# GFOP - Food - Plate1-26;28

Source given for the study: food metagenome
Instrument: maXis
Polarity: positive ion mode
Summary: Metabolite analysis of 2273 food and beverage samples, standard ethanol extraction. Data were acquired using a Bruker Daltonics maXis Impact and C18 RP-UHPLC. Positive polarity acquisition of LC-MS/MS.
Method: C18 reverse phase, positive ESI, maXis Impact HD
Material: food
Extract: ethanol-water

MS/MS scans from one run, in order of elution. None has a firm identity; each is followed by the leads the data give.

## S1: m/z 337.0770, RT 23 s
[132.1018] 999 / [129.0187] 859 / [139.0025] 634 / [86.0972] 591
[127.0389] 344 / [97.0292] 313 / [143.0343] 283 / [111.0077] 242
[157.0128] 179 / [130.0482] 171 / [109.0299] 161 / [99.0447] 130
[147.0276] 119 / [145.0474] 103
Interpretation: Mass differences fit C6H12O6 to 157.0128. Small ions: 143.0343 C6H7O4+, 132.1018 C6H14NO2+, 129.0187 C5H5O4+, 127.0389 C6H7O3+, 111.0077 C5H3O3+, 99.0447 C5H7O2+, 97.0292 C5H5O2+, 86.0972 C5H12N+.

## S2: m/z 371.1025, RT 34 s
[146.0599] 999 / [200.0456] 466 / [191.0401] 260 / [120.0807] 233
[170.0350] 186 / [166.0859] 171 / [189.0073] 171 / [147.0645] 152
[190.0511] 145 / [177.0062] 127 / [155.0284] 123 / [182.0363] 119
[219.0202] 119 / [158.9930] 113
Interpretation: Mass differences fit C6H12O6 to 191.0401. Small ions: 120.0807 C8H10N+.

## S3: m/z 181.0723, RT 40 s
[138.0668] 999 C6H8N3O+ loss of HNCO / [181.0714] 542 C7H9N4O2+ precursor / [123.0441] 266 / [110.0711] 186 C5H8N3+ loss of C2HNO2
[163.0610] 156 C7H7N4O+ loss of H2O / [122.0575] 150 / [113.0339] 104 C4H5N2O2+ loss of C3H4N2 / [135.0644] 103
[137.0828] 98 C6H9N4+ loss of CO2 / [108.0543] 90 / [83.0611] 79 C4H7N2+ loss of C3H2N2O2 / [139.0694] 72
[98.9862] 71 / [94.0425] 70
Interpretation: Tentative composition C7H9N4O2+. This spectrum alone may not be enough to confirm it.
Chance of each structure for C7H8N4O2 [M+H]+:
  48% Theobromine, Cn1cnc2c1c(=O)[nH]c(=O)n2C
  52% not listed

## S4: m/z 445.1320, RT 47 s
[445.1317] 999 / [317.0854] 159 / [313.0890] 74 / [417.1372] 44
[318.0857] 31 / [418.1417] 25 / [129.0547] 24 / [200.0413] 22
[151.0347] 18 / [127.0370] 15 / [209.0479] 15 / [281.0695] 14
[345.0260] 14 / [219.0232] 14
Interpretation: Mass differences fit CO to 417.1372, C5H8O4 to 313.0890. Small ions: 129.0547 C6H9O3+.

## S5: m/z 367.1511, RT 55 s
[188.0715] 999 C11H10NO2+ / [203.0520] 909 / [146.0604] 671 C9H8NO+ / [144.0816] 544 C10H10N+
[156.0809] 481 C11H10N+ / [365.1086] 471 / [229.0970] 418 C13H13N2O2+ / [332.1138] 386 C17H18NO6+ loss of H2O + NH3
[230.0812] 347 C13H12NO3+ / [184.0766] 295 C12H10NO+ / [130.0657] 266 C9H8N+ / [185.0444] 245 C8H9O5+
[168.0822] 207 / [182.0586] 188 C9H10O4+•
Interpretation: Tentatively 1-beta-D-Glucopyranosyl-L-tryptophan, NC(Cc1cn(C2OC(CO)C(O)C(O)C2O)c2ccccc12)C(=O)O (C17H22N2O7, [M+H]+). Class: Nucleoside and nucleotide analogues.
Chance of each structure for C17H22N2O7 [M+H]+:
  68% 1-beta-D-Glucopyranosyl-L-tryptophan, NC(Cc1cn(C2OC(CO)C(O)C(O)C2O)c2ccccc12)C(=O)O
  9% Tryptophan 2-C-mannoside, NC(Cc1c(C2OC(CO)C(O)C(O)C2O)[nH]c2ccccc12)C(=O)O
  23% not listed

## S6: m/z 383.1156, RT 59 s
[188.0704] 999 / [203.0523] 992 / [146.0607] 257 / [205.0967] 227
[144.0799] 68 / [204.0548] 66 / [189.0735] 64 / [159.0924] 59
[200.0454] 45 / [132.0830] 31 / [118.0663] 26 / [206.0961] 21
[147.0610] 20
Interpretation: Mass differences fit C6H12O6 to 203.0523. Small ions: 159.0924 C10H11N2+.

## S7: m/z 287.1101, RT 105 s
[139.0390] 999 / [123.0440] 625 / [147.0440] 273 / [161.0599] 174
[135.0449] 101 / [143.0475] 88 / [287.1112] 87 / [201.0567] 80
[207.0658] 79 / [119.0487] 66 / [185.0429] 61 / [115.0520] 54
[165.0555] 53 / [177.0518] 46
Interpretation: Formula candidates: C11H20NaO7+ 0.48. Small ions: 123.0440 C7H7O2+.

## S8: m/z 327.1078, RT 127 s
[147.0441] 999 C9H7O2+ / [165.0552] 302 C9H9O3+ / [148.0480] 106 / [119.0490] 89 C8H7O+
Interpretation: [M+H]+ of C15H18O8; probably Coumaroyl Hexoside, O=C(C=Cc1ccc(O)cc1)OC1OC(CO)C(O)C(O)C1O or a near isomer.
Chance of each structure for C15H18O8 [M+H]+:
  16% Coumaroyl Hexoside, O=C(C=Cc1ccc(O)cc1)OC1OC(CO)C(O)C(O)C1O
  7% O=C(O)C=Cc1ccc(OC2OC(CO)C(O)C(O)C2O)cc1
  4% O=C(C=Cc1ccccc1O)OC1OC(CO)C(O)C(O)C1O
  3% O=C(C=Cc1ccc(O)cc1)OCC1OC(O)C(O)C(O)C1O
  3% O=c1ccc2c(o1)CC(OC1OC(CO)C(O)C(O)C1O)C=C2
  67% not listed

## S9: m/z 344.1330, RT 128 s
[147.0440] 999 C9H7O2+ / [165.0547] 335 C9H9O3+ / [148.0476] 106 / [119.0499] 70 C8H7O+
[237.0287] 50 / [166.0590] 43 / [219.0158] 38 / [329.1131] 27
[257.0328] 26 / [147.0009] 23
Interpretation: Tentatively Coumaroyl Hexoside, O=C(C=Cc1ccc(O)cc1)OC1OC(CO)C(O)C(O)C1O or a related isomer (C15H18O8, [M+NH4]+). Class: Cinnamic acids and derivatives.
Chance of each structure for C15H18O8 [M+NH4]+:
  55% Coumaroyl Hexoside, O=C(C=Cc1ccc(O)cc1)OC1OC(CO)C(O)C(O)C1O
  5% O=C(C=Cc1ccccc1O)OC1OC(CO)C(O)C(O)C1O
  4% O=C(C=Cc1ccc(O)cc1)OCC1OC(O)C(O)C(O)C1O
  4% O=C(O)C=Cc1ccc(OC2OC(CO)C(O)C(O)C2O)cc1
  32% not listed

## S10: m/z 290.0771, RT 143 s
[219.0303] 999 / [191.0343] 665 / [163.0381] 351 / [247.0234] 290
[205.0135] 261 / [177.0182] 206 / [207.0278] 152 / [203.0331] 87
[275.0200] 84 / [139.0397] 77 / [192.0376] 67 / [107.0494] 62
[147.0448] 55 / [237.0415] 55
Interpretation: Small ions: 139.0397 C7H7O3+, 107.0494 C7H7O+.

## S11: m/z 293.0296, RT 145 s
[219.0291] 999 C11H7O5+ loss of C2H2O3 / [191.0342] 898 C10H7O4+ / [163.0391] 372 C9H7O3+ / [205.0129] 319
[177.0176] 264 C9H5O4+ / [247.0217] 143 / [192.0376] 103 / [293.0310] 102 C13H9O8+ precursor
[220.0327] 101 / [207.0299] 95 C10H7O5+ loss of C3H2O3 / [237.0409] 56 C11H9O6+ loss of C2O2 / [201.0167] 45
[178.0204] 40 / [173.0249] 39
Interpretation: C13H9O8+; most likely C13H8O8 as [M+H]+. No structure assigned.
Chance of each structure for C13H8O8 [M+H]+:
  15% Brevifolincarboxylic acid, O=C1CC(C(=O)O)c2c1oc(=O)c1cc(O)c(O)c(O)c21
  12% O=C(O)C1Cc2c(oc(=O)c3cc(O)c(O)c(O)c23)C1=O
  9% O=C(O)Cc1c2c3c(cc(O)c(O)c3oc1=O)C(=O)OC2
  64% not listed

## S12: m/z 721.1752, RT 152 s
[559.1245] 999 C30H23O11+ / [560.1276] 387 / [407.0774] 312 C22H15O8+ / [313.0698] 191
[721.1764] 125 C36H33O16+ precursor / [541.1136] 110 C30H21O10+ / [271.0617] 85 C15H11O5+ / [408.0790] 74
[561.1302] 62 / [433.0908] 49 / [287.0564] 38 / [314.0742] 38
[419.0677] 36 / [542.1236] 35
Interpretation: Tentatively Catechin(4alpha->8)pelargonidin 3-O-beta-glucopyranoside, OCC1OC(Oc2cc3c(O)cc(O)c(C4c5c(O)cc(O)cc5OC(c5ccc(O)c(O)c5)C4O)c3[o+]c2-c2ccc(O)cc2)C(O)C(O)C1O or a related isomer (C36H33O16, [M]+).
Chance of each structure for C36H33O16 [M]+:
  33% Catechin(4alpha->8)pelargonidin 3-O-beta-glucopyranoside, OCC1OC(Oc2cc3c(O)cc(O)c(C4c5c(O)cc(O)cc5OC(c5ccc(O)c(O)c5)C4O)c3[o+]c2-c2ccc(O)cc2)C(O)C(O)C1O
  9% OCC1OC(Oc2c(-c3ccc(O)cc3)[o+]c3cc(O)cc(O)c3c2-c2c(O)cc(O)c3c2OC(c2ccc(O)c(O)c2)C(O)C3)C(O)C(O)C1O
  9% OCC1OC(Oc2cc3c(O)cc(O)c(C4c5c(O)cc(O)cc5OC(c5ccc(O)cc5)C4O)c3[o+]c2-c2ccc(O)c(O)c2)C(O)C(O)C1O
  49% not listed

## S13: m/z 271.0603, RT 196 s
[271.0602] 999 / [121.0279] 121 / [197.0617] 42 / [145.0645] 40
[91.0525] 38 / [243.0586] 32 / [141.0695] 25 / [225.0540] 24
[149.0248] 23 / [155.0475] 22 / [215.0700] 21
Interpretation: Composition C15H11O5+; not identified further.

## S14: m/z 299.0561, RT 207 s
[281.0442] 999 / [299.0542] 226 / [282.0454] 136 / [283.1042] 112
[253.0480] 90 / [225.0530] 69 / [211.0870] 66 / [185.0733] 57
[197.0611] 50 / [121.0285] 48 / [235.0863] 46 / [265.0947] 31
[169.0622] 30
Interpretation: Formula candidates: C16H11O6+ 0.76. The first would be C16H10O6 as [M+H]+. If C16H11O6+: peaks explained: 281.0442 C16H9O5+, 197.0611 C13H9O2+, 121.0285 C7H5O2+.

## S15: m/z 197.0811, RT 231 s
[139.0390] 999 C7H7O3+ loss of C3H6O / [123.0445] 805 C7H7O2+ loss of C3H6O2 / [155.0340] 557 C7H7O4+ loss of C3H6 / [179.0706] 197 C10H11O3+ loss of H2O
[153.0177] 159 C7H5O4+ loss of C3H8 / [150.0318] 130 C8H6O3+• / [151.0755] 130 C9H11O2+ loss of CH2O2 / [127.0394] 126 C6H7O3+ loss of C4H6O
[111.0444] 67 C6H7O2+ loss of C4H6O2 / [197.0802] 67 C10H13O4+ precursor / [95.0480] 44 / [105.0695] 44 C8H9+ loss of C2H4O4
[124.0474] 40 / [115.0540] 40 C9H7+ loss of CH6O4
Interpretation: Tentatively 1-(2,4,6-trihydroxyphenyl)butan-1-one, CCCC(=O)c1c(O)cc(O)cc1O (C10H12O4, [M+H]+). Class: Organooxygen compounds.
Chance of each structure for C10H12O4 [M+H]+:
  53% 1-(2,4,6-trihydroxyphenyl)butan-1-one, CCCC(=O)c1c(O)cc(O)cc1O
  17% 2',4',5'-Trihydroxybutyrophenone, CCCC(=O)c1cc(O)c(O)cc1O
  3% 1-(2,3,5-trihydroxyphenyl)butan-1-one, CCCC(=O)c1cc(O)cc(O)c1O
  3% 1-(2,3,4-trihydroxyphenyl)butan-1-one, CCCC(=O)c1ccc(O)c(O)c1O
  24% not listed

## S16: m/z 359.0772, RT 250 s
[313.0715] 999 C17H13O6+ loss of CH2O2 / [253.0495] 453 C15H9O4+ / [281.0446] 408 C16H9O5+ loss of C2H6O3 / [285.0749] 298
[254.0547] 243 / [121.0281] 221 C7H5O2+ / [282.0518] 208 / [327.1000] 183
[299.0998] 181 / [314.0760] 157 / [283.0561] 143 / [213.0714] 84
[281.0916] 83 / [270.0522] 79
Interpretation: Tentative composition C18H15O8+.

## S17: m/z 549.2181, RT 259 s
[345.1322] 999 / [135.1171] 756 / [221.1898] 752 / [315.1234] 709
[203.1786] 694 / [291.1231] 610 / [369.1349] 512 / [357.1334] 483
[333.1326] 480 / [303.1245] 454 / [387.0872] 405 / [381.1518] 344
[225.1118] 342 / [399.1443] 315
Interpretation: Composition C24H37O14+; not identified further. A better scan would help confirm this.

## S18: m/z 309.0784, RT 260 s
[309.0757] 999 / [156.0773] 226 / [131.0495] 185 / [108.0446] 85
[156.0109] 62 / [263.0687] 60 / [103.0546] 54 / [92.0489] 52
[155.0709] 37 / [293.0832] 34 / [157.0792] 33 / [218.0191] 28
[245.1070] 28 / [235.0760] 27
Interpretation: Small ions: 156.0773 C6H10N3O2+, 155.0709 C8H11O3+, 108.0446 C6H6NO+, 103.0546 C8H7+.

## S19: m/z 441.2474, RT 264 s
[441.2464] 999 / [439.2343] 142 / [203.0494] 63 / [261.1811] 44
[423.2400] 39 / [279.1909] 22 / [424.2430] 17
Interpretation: Composition C21H38NaO8+; not identified further. A better scan would help confirm this.

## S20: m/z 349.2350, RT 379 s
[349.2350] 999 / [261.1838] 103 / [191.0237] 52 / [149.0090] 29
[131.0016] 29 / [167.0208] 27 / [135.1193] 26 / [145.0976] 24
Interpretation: C19H34NaO4+; most likely C19H34O4 as [M+Na]+. No structure assigned.

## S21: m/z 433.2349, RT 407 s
[335.2586] 999 C21H35O3+ loss of H3PO4 / [98.9845] 808 H4O4P+ / [261.2216] 792 C18H29O+ / [155.0106] 426 C3H8O5P+
[173.0214] 342 C3H10O6P+ / [135.1164] 330 C10H15+ / [107.0859] 313 C8H11+ / [149.1316] 284
[336.2595] 235 / [93.0708] 234 C7H9+ / [262.2220] 220 / [147.1168] 208 C11H15+
[95.0867] 193 C7H11+ / [121.1008] 189 C9H13+
Interpretation: C21H38O7P+; most likely C21H37O7P as [M+H]+. No structure assigned. Class: Glycerophospholipids.

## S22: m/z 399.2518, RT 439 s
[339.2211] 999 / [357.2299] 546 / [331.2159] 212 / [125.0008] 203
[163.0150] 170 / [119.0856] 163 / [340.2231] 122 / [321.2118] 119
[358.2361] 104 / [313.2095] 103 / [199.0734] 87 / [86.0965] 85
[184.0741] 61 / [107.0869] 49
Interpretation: Tentative composition C18H40O7P+. Another ion of the same compound would help confirm this. Much of the strong signal is not assigned to this ion.

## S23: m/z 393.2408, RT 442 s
[155.0100] 999 C3H8O5P+ / [98.9837] 393 H4O4P+ / [95.0861] 131 C7H11+ / [156.0142] 60
[109.1021] 58 C8H13+ / [85.1019] 43 C6H13+ / [228.9795] 35 / [172.9514] 33
[81.0721] 33 / [97.1028] 30 / [125.0008] 29 / [239.2343] 25
[111.1163] 23
Interpretation: Composition C19H38O6P+; not identified further. Class: Glycerophospholipids.

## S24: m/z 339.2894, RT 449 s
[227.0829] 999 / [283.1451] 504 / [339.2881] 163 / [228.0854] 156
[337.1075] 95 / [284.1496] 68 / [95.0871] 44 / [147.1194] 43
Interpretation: Tentative composition C21H39O3+. Another ion of the same compound would help confirm this. Much of the strong signal is not assigned to this ion.

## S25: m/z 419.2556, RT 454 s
[155.0107] 999 C3H8O5P+ / [98.9845] 335 H4O4P+ / [339.2209] 189 / [357.2312] 102
[265.2536] 87 C18H33O+ / [121.1031] 86 / [109.1009] 85 C8H13+ / [95.0858] 85 C7H11+
[93.0707] 84 C7H9+ / [135.1156] 82 / [247.2430] 70 C18H31+ / [149.1333] 66 C11H17+
[81.0705] 54 C6H9+ / [331.2124] 50
Interpretation: Tentative composition C21H40O6P+. Class: Glycerophospholipids.

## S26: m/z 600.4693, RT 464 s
[133.0863] 999 C6H13O3+ / [415.2534] 544 C18H39O10+ / [177.1138] 414 / [89.0604] 298 C4H9O2+
[221.1378] 115 / [416.2569] 113 / [134.0892] 105 / [600.4708] 86 C30H66NO10+ precursor
[371.2290] 73 C16H35O9+ / [178.1116] 64 / [339.2214] 44 / [365.1070] 42
[327.1982] 40 / [131.0728] 37
Interpretation: [M+NH4]+ of C30H62O10; probably Polidocanol, CCCCCCCCCCCCOCCOCCOCCOCCOCCOCCOCCOCCOCCO or a near isomer. Class: Organooxygen compounds.
Chance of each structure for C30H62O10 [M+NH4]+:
  73% Polidocanol, CCCCCCCCCCCCOCCOCCOCCOCCOCCOCCOCCOCCOCCO
  27% not listed

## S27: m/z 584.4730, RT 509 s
[133.0862] 999 C6H13O3+ / [371.2275] 730 C16H35O9+ / [89.0608] 478 C4H9O2+ / [177.1132] 400 C8H17O4+
[372.2295] 231 / [283.1730] 143 / [221.1398] 134 C10H21O5+ / [134.0881] 105
[133.0576] 72 / [584.4775] 64 C30H66NO9+ precursor
Interpretation: Tentatively CCCCCCCCCCCCCCOCCOCCOCCOCCOCCOCCOCCOCCO or a related isomer (C30H62O9, [M+NH4]+). Class: Organooxygen compounds.
Chance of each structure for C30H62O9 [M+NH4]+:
  58% CCCCCCCCCCCCCCOCCOCCOCCOCCOCCOCCOCCOCCO
  42% not listed

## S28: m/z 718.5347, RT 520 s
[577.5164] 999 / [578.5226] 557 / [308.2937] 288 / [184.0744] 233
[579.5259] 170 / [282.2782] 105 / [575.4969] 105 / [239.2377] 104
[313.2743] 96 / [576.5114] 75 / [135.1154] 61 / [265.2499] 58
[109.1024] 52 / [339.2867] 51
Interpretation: Composition C39H77NO8P+; not identified further.

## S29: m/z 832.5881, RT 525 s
[184.0731] 999 / [832.5790] 406 C46H84NNaO8P+ precursor / [649.5180] 230 / [773.5102] 211 C43H75NaO8P+ loss of C3H9N
[146.9820] 184 C2H5NaO4P+ / [650.5181] 122 / [774.5163] 119 C43H76NaO8P+• / [627.5303] 69
[577.5145] 66 / [185.0768] 54 / [575.5003] 50 C35H68NaO4+ / [86.0971] 43 C5H12N+
[651.5322] 32 / [232.0723] 30
Interpretation: Tentative composition C46H84NNaO8P+. Class: Glycerophospholipids.
